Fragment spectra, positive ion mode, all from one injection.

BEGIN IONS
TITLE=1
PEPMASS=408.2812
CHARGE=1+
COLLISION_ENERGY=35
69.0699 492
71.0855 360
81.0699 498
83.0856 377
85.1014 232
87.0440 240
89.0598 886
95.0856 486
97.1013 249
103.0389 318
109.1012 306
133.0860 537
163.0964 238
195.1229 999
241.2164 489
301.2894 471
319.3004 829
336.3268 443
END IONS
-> By mass alone: 109.1012 C8H13+, 103.0389 C4H7O3+, 97.1013 C7H13+, 95.0856 C7H11+, 89.0598 C4H9O2+, 87.0440 C4H7O2+, 85.1014 C6H13+, 83.0856 C6H11+, 81.0699 C6H9+, 71.0855 C5H11+, 69.0699 C5H9+. No formula scored well. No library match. The spectrum may be mixed. Elutes at 3.9 min.

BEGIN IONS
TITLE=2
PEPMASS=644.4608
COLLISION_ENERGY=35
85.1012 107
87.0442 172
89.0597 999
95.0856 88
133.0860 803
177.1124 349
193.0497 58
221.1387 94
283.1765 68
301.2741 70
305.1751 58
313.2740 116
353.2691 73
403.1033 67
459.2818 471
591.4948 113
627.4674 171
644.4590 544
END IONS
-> By mass alone: 95.0856 C7H11+, 89.0597 C4H9O2+, 87.0442 C4H7O2+, 85.1012 C6H13+. No formula scored well. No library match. The spectrum may be mixed. Elutes at 3.9 min.

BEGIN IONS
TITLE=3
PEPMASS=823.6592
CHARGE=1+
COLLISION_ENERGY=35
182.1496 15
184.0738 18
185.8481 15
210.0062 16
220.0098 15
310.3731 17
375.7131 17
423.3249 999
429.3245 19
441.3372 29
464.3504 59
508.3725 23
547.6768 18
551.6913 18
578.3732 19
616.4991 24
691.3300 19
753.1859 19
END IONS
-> Tentatively 7-Oxocholesterol, CC(C)CCCC(C)C1CCC2C3C(=O)C=C4CC(O)CCC4(C)C3CCC12C or a related isomer (C27H44O2, [2M+Na]+). Likely class: Steroids and steroid derivatives. Another ion of the same compound would help confirm this. Elutes at 3.9 min.

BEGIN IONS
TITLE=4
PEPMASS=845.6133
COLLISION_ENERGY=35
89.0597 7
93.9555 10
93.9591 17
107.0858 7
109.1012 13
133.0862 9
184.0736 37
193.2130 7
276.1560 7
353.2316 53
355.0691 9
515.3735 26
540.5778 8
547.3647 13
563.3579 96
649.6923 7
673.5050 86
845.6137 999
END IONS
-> By mass alone: 109.1012 C8H13+, 107.0858 C8H11+, 89.0597 C4H9O2+. No formula scored well. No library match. Elutes at 3.9 min.

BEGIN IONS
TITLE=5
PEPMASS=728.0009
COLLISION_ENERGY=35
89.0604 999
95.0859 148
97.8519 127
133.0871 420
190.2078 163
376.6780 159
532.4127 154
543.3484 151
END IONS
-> By mass alone: 95.0859 C7H11+, 89.0604 C4H9O2+. No formula scored well. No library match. The spectrum may be mixed. Elutes at 3.9 min.

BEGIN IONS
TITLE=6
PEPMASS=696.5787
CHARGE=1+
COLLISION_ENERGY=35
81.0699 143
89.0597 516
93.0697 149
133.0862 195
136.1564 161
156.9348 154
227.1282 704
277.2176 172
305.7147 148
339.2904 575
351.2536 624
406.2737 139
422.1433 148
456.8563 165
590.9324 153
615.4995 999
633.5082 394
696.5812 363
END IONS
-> C41H78NO7+; most likely C41H74O7 as [M+NH4]+. No structure assigned. Elutes at 4.0 min.
Annotated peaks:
  m/z 696.5812 C41H78NO7+ (precursor)
  m/z 633.5082 C39H69O6+ loss of C2H9NO
  m/z 615.4995 C39H67O5+ loss of C2H11NO2
  m/z 351.2536 C21H35O4+
  m/z 339.2904 C21H39O3+
  m/z 277.2176 C18H29O2+
  m/z 227.1282 C12H19O4+
  m/z 93.0697 C7H9+
  m/z 81.0699 C6H9+

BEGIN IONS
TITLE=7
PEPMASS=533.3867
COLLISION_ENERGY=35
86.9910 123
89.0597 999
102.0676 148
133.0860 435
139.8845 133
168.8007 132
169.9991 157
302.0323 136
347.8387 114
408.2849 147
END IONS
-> By mass alone: 89.0597 C4H9O2+. No formula scored well. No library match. Elutes at 4.0 min.

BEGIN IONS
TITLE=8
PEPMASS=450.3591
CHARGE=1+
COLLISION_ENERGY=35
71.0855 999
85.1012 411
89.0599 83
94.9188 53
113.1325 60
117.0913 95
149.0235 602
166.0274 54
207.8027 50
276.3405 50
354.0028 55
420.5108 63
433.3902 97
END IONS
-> By mass alone: 117.0913 C6H13O2+, 113.1325 C8H17+, 89.0599 C4H9O2+, 85.1012 C6H13+, 71.0855 C5H11+. No formula scored well. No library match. Elutes at 4.0 min.

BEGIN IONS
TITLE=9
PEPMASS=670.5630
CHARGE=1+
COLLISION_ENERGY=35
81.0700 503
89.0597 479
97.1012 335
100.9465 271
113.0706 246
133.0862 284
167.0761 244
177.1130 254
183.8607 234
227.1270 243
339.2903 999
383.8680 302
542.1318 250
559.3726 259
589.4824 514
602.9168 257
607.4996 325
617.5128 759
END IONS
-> Tentative composition C39H76NO7+. Elutes at 4.0 min.
Annotated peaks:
  m/z 617.5128 C39H69O5+ loss of 2 H2O + NH3
  m/z 589.4824 C37H65O5+ loss of C2H11NO2
  m/z 339.2903 C21H39O3+
  m/z 227.1270 C12H19O4+
  m/z 97.1012 C7H13+
  m/z 81.0700 C6H9+

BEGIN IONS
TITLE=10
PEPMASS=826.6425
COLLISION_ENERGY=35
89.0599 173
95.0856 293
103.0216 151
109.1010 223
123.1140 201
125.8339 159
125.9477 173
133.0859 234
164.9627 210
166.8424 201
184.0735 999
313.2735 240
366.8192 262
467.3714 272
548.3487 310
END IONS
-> By mass alone: 109.1010 C8H13+, 95.0856 C7H11+, 89.0599 C4H9O2+. No formula scored well. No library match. Elutes at 4.0 min.

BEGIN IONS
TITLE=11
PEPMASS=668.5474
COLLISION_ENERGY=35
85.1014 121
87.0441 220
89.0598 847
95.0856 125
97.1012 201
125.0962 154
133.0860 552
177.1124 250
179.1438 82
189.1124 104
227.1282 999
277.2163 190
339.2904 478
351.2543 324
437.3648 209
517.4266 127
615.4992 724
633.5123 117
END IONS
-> Tentative composition C39H74NO7+. The spectrum may be mixed. Elutes at 4.0 min.
Annotated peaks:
  m/z 615.4992 C39H67O5+ loss of 2 H2O + NH3
  m/z 351.2543 C21H35O4+
  m/z 339.2904 C21H39O3+
  m/z 277.2163 C18H29O2+
  m/z 227.1282 C12H19O4+
  m/z 189.1124 C9H17O4+
  m/z 179.1438 C12H19O+
  m/z 125.0962 C8H13O+
  m/z 97.1012 C7H13+
  m/z 95.0856 C7H11+
  m/z 87.0441 C4H7O2+
  m/z 85.1014 C6H13+

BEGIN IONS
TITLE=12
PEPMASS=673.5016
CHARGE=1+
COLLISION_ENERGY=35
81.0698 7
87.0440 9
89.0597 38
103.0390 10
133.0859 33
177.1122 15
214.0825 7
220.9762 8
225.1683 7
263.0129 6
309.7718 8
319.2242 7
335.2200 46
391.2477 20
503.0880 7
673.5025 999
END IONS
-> Tentative composition C39H70NaO7+. Elutes at 4.0 min.
Annotated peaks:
  m/z 673.5025 C39H70NaO7+ (precursor)
  m/z 391.2477 C23H35O5+
  m/z 335.2200 C18H32NaO4+
  m/z 319.2242 C18H32NaO3+
  m/z 103.0390 C4H7O3+
  m/z 87.0440 C4H7O2+
  m/z 81.0698 C6H9+

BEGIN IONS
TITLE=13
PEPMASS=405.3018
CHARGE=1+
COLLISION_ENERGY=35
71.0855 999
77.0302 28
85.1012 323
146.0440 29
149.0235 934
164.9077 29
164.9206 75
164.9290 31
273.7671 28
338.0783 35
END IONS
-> Tentatively 2-O-(6-methylheptyl) 1-O-nonyl benzene-1,2-dicarboxylate, CCCCCCCCCOC(=O)c1ccccc1C(=O)OCCCCCC(C)C or a related isomer (C25H40O4, [M+H]+). Likely class: Benzene and substituted derivatives. Elutes at 4.0 min.
Annotated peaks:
  m/z 149.0235 C8H5O3+
  m/z 85.1012 C6H13+
  m/z 71.0855 C5H11+

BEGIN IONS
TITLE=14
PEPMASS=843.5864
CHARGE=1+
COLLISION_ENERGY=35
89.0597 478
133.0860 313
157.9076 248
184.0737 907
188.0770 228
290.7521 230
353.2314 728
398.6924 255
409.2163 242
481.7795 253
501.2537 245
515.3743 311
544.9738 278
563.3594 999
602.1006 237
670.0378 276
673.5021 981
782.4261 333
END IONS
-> By mass alone: 89.0597 C4H9O2+. No formula scored well. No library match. Elutes at 4.0 min.

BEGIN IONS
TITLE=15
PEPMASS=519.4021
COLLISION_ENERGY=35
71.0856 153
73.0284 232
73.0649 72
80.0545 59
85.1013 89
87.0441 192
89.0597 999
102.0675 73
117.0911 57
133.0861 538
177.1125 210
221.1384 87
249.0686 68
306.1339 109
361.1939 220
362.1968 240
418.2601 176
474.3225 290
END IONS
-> By mass alone: 117.0911 C6H13O2+, 89.0597 C4H9O2+, 87.0441 C4H7O2+, 85.1013 C6H13+, 73.0649 C4H9O+, 73.0284 C3H5O2+, 71.0856 C5H11+. No formula scored well. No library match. Elutes at 4.0 min.

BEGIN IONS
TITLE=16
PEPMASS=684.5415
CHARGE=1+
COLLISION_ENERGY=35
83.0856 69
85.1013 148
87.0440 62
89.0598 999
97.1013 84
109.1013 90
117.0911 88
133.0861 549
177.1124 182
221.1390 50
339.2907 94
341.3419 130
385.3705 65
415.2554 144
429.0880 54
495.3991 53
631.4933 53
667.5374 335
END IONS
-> Tentative composition C39H74NO8+. This scan alone may not settle the call. Elutes at 4.0 min.
Annotated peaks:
  m/z 667.5374 C39H73NO7+•
  m/z 631.4933 C39H67O6+ loss of 2 H2O + NH3
  m/z 415.2554 C21H37NO7+•
  m/z 341.3419 C22H45O2+
  m/z 339.2907 C21H39O3+
  m/z 117.0911 C6H13O2+
  m/z 109.1013 C8H13+
  m/z 97.1013 C7H13+
  m/z 87.0440 C4H7O2+
  m/z 85.1013 C6H13+
  m/z 83.0856 C6H11+

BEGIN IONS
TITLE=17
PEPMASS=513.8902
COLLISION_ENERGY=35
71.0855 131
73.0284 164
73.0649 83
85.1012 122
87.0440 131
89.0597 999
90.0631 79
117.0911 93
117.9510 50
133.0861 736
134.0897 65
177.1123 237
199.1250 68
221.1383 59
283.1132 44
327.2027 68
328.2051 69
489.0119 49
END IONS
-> By mass alone: 117.0911 C6H13O2+, 89.0597 C4H9O2+, 87.0440 C4H7O2+, 85.1012 C6H13+, 73.0649 C4H9O+, 73.0284 C3H5O2+, 71.0855 C5H11+. No formula scored well. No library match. The spectrum may be mixed. Elutes at 4.0 min.

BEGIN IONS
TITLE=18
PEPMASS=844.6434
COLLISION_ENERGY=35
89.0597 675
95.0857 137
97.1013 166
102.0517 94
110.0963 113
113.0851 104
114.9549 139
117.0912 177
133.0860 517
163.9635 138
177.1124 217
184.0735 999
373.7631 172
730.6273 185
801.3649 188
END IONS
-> By mass alone: 117.0912 C6H13O2+, 110.0963 C7H12N+, 97.1013 C7H13+, 95.0857 C7H11+, 89.0597 C4H9O2+. No formula scored well. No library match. Elutes at 4.0 min.

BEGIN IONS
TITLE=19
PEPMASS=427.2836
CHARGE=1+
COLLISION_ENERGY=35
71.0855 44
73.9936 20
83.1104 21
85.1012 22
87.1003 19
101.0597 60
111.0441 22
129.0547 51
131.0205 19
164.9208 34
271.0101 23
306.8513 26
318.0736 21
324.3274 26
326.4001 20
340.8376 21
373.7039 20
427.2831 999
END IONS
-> The ion is C25H40NaO4+. Another ion of the same compound would help confirm this. Elutes at 4.0 min.

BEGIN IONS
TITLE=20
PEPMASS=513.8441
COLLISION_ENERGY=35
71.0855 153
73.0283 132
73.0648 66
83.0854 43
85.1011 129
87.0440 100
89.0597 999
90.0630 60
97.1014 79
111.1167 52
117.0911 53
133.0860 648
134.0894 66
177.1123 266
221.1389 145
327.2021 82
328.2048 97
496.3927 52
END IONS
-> By mass alone: 117.0911 C6H13O2+, 111.1167 C8H15+, 97.1014 C7H13+, 89.0597 C4H9O2+, 87.0440 C4H7O2+, 85.1011 C6H13+, 73.0648 C4H9O+, 73.0283 C3H5O2+, 71.0855 C5H11+. No formula scored well. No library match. Elutes at 4.0 min.

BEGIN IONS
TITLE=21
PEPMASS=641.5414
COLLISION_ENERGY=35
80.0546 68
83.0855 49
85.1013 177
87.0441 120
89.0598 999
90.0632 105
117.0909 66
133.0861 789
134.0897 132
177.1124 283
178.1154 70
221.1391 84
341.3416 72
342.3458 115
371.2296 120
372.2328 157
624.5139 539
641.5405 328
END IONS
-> Tentative composition C34H74NO9+. What was isolated is the M+1 isotope of that ion. Elutes at 4.0 min.

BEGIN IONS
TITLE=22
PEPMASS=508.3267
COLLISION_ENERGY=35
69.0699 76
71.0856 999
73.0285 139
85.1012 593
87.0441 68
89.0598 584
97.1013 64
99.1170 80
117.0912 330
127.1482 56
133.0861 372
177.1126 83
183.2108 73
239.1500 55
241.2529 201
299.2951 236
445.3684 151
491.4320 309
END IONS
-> By mass alone: 127.1482 C9H19+, 117.0912 C6H13O2+, 99.1170 C7H15+, 97.1013 C7H13+, 89.0598 C4H9O2+, 87.0441 C4H7O2+, 85.1012 C6H13+, 73.0285 C3H5O2+, 71.0856 C5H11+, 69.0699 C5H9+. Candidate ion formulas, none certain: C28H46NO7+ (89% of fragment height). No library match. The spectrum may be mixed. Elutes at 4.0 min.

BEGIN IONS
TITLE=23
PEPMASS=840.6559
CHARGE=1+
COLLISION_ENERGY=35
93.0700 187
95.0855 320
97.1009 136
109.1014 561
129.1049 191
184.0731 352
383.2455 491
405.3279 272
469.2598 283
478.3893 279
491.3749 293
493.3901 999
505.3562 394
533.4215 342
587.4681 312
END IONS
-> By mass alone: 109.1014 C8H13+, 97.1009 C7H13+, 95.0855 C7H11+, 93.0700 C7H9+. No formula scored well. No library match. Elutes at 4.0 min.

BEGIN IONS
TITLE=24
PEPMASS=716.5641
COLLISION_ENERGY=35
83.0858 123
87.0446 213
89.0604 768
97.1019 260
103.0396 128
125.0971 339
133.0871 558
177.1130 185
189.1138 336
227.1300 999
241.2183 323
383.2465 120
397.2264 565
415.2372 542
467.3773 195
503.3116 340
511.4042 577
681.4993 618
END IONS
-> By mass alone: 103.0396 C4H7O3+, 97.1019 C7H13+, 89.0604 C4H9O2+, 87.0446 C4H7O2+, 83.0858 C6H11+. No formula scored well. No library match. Elutes at 4.1 min.

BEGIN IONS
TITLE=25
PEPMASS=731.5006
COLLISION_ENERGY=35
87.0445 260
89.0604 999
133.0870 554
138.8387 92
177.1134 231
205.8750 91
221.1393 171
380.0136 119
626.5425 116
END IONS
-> By mass alone: 89.0604 C4H9O2+, 87.0445 C4H7O2+. No formula scored well. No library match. Elutes at 4.1 min.

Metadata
Source: Homo sapiens
Acquired on: Obitrap ID-X Tribrid
Study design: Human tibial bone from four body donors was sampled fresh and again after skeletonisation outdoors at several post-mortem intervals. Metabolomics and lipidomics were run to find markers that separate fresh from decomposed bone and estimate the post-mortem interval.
Material: tibial bone
Clinical group: deceased body donor
Method: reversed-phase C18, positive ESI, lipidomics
Decomposition stage: Fresh
Time: 2-10 days (fresh, pre-placement)
Dataset: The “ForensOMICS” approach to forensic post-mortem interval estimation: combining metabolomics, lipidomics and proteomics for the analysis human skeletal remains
